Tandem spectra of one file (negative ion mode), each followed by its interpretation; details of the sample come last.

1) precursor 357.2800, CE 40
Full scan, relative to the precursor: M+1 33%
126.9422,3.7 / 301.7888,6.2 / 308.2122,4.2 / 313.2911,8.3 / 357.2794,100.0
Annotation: Composition C24H37O2-; not identified further. A better scan would help confirm this. Retention 3.2 min.

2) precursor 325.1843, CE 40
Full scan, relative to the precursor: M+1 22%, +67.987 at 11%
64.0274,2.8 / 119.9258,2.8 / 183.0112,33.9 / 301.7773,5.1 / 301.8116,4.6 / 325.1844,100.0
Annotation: [M-H]- of C18H30O3S; a weak lead is Dodecylbenzenesulfonic acid, CCCCCCCCCCCCc1ccc(S(=O)(=O)O)cc1 or something close to it. Likely class: Benzene and substituted derivatives. A better scan would help confirm this. Retention 3.2 min.
Possible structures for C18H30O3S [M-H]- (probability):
  Dodecylbenzenesulfonic acid, CCCCCCCCCCCCc1ccc(S(=O)(=O)O)cc1, p=52%
  4-dodecan-3-ylbenzenesulfonic acid, CCCCCCCCCC(CC)c1ccc(S(=O)(=O)O)cc1, p=4%
  something else, p=44%
Peak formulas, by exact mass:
  325.1844: precursor
  183.0112: C8H7O3S-

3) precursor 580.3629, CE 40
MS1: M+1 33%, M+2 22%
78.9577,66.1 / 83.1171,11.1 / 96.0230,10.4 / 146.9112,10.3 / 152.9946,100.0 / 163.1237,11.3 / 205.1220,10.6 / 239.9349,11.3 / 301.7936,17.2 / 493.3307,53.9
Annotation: Composition C28H55NO9P-; not identified further. Retention 3.2 min.

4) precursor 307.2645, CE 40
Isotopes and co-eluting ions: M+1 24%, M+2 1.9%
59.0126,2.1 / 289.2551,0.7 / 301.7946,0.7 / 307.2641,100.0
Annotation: Composition C20H35O2-; not identified further. A better scan would help confirm this. Retention 3.2 min.

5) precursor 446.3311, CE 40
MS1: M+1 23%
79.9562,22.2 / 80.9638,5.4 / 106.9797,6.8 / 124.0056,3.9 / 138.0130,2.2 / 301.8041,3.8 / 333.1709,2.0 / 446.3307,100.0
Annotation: Best ion formula, uncertain: C24H48NO4S-. A better scan would help confirm this. Retention 3.2 min.

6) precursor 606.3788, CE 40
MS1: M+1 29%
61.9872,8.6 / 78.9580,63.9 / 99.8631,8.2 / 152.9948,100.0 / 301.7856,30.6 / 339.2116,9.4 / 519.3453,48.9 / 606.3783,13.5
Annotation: A weak lead: LPE 24:2, C29H56NO7P, [M+HCOO]-. This ion alone may not settle the call. Retention 3.3 min.
Peak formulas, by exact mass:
  606.3783: precursor
  519.3453: C27H52O7P- (C3H5NO2 lost)
  152.9948: C3H6O5P-
  78.9580: O3P-

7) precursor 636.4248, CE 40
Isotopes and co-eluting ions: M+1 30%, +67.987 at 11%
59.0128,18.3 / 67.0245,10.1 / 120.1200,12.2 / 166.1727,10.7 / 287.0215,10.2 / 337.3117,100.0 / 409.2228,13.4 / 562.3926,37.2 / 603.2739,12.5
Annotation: Likely the lipid LPC 22:1 (C30H60NO7P, [M+CH3COO]-). A better scan would help confirm this. Retention 3.3 min.
Peak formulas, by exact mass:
  337.3117: C22H41O2-

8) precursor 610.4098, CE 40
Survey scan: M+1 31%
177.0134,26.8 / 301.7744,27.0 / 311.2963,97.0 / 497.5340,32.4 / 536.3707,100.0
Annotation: Likely the lipid LPC 20:0 (C28H58NO7P, [M+CH3COO]-). Retention 3.3 min.

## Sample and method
Sample origin: Homo sapiens
Acquired on: Thermo Q Exactive HF hybrid Orbitrap
Material: A549 cells
Time: 4 days
Strain: A549
Treatment: mock infection (DMEM only)
Title: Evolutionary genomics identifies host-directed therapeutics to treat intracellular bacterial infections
